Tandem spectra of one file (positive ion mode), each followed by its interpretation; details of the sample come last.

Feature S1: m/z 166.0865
120.080:89 (C8H10N+ phenylalanine immonium);
121.084:8;
149.062:5;
166.086:100 (C9H12NO2+ (precursor))
[M+H]+ of C9H11NO2, probably Phenylalanine, NC(Cc1ccccc1)C(=O)O. This scan alone may not settle the call. RT 0.8 min.
Structure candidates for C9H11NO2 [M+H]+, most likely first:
Phenylalanine, NC(Cc1ccccc1)C(=O)O 0.75
not listed 0.25

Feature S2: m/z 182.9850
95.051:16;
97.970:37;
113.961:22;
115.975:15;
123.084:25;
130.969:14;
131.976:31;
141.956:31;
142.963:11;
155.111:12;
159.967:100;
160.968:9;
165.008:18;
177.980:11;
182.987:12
Likely inorganic or metal-containing ion. RT 0.8 min.

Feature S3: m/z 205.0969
146.060:10 (C9H8NO+ (C2H5NO lost));
159.090:5;
188.071:100 (C11H10NO2+ (NH3 lost));
189.072:11;
205.098:19 (C11H13N2O2+ (precursor))
[M+H]+ of C11H12N2O2, probably Tryptophan, NC(Cc1c[nH]c2ccccc12)C(=O)O. RT 0.8 min.
Structure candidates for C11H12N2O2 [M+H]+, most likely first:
Tryptophan, NC(Cc1c[nH]c2ccccc12)C(=O)O 0.78
not listed 0.22

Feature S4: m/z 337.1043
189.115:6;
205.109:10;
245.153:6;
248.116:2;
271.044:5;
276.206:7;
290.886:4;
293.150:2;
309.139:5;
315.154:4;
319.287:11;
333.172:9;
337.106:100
Best ion formula, uncertain: C18H18NaO5+. This ion alone may not settle the call. RT 0.8 min.

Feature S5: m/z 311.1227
95.047:13;
97.098:19;
99.116:13 (C7H15+);
136.076:24 (C8H10NO+ (C6H9NO5 lost));
165.053:61 (C9H9O3+ (C5H10N2O3 lost));
175.137:15;
182.078:68;
183.106:18;
239.082:17 (C14H11N2O2+ (H8O4 lost));
248.098:22;
248.905:14;
266.188:8;
271.263:23;
295.180:17;
309.163:21;
311.124:100 (C14H19N2O6+ (precursor))
[M+H]+ of C14H18N2O6; best candidate, uncertain: Glutamyltyrosine, NC(CCC(=O)NC(Cc1ccc(O)cc1)C(=O)O)C(=O)O. RT 0.9 min.
Structure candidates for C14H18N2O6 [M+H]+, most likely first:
Glutamyltyrosine, NC(CCC(=O)NC(Cc1ccc(O)cc1)C(=O)O)C(=O)O 0.54
alpha-Glutamyl-Tyrosine, NC(CCC(=O)O)C(=O)NC(Cc1ccc(O)cc1)C(=O)O 0.09
CC(CC(=O)NO)C(=O)NC(Cc1ccc(O)cc1)C(=O)O 0.05
not listed 0.32

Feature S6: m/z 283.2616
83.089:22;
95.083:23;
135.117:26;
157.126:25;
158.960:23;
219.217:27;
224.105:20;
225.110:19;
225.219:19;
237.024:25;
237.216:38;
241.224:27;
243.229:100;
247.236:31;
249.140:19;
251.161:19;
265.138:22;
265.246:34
A weak lead: FA 18:1, C18H34O2, [M+H]+. Much of the strong signal is not assigned to this ion. RT 0.9 min.

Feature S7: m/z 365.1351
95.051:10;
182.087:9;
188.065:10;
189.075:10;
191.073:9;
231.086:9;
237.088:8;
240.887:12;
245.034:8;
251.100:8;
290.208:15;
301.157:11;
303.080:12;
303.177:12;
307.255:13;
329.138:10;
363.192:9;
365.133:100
Best ion formula, uncertain: C20H22NaO5+. This ion alone may not settle the call. RT 0.9 min.

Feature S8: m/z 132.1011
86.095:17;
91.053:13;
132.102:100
The ion is C6H14NO2+. This scan alone may not settle the call. RT 1.0 min.

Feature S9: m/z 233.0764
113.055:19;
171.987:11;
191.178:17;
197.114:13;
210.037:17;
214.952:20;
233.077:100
Best ion formula, uncertain: C11H14NaO4+. This scan alone may not settle the call. RT 1.0 min.

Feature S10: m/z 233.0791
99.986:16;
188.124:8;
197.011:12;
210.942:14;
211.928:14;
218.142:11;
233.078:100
Best ion formula, uncertain: C11H14NaO4+. This scan alone may not settle the call. RT 1.1 min.

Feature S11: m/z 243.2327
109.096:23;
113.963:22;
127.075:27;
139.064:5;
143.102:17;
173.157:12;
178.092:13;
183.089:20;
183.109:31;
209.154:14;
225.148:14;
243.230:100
Best ion formula, uncertain: C15H31O2+. This scan alone may not settle the call. RT 1.1 min.

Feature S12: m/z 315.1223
105.028:10;
149.059:100 (C9H9O2+ (C9H10O3 lost));
178.924:7;
189.007:8;
212.082:10;
223.068:8;
227.179:10;
257.010:13;
267.234:10;
268.236:6;
279.160:7;
282.256:18;
287.015:6;
299.261:5;
313.123:10
[M+H]+ of C18H18O5; best candidate, uncertain: Diethylene glycol dibenzoate, O=C(OCCOCCOC(=O)c1ccccc1)c1ccccc1. RT 1.1 min.
Structure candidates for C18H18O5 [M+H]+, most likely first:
Diethylene glycol dibenzoate, O=C(OCCOCCOC(=O)c1ccccc1)c1ccccc1 0.56
not listed 0.44

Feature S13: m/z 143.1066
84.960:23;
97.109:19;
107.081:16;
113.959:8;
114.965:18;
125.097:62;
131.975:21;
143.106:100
The ion is C8H15O2+. This scan alone may not settle the call. RT 1.4 min.

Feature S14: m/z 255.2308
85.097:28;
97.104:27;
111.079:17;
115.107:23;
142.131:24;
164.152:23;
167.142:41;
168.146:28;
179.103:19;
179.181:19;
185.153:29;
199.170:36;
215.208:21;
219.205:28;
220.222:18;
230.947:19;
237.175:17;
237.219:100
C16H31O2+; most likely C16H30O2 as [M+H]+. No structure assigned. Much of the strong signal is not assigned to this ion. RT 1.5 min.

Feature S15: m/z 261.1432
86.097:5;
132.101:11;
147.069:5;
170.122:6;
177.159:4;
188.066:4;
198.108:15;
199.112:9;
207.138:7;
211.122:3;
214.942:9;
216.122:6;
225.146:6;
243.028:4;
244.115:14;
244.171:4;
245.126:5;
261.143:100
The ion is C11H21N2O5+. This scan alone may not settle the call. RT 1.5 min.

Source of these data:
Source: Homo sapiens
Mass spectrometer: maXis
Preparation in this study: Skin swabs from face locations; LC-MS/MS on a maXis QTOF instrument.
Treatment: no cleanser (washout, water only)
Material: facial skin swab
Time: end of washout, week 4
Study: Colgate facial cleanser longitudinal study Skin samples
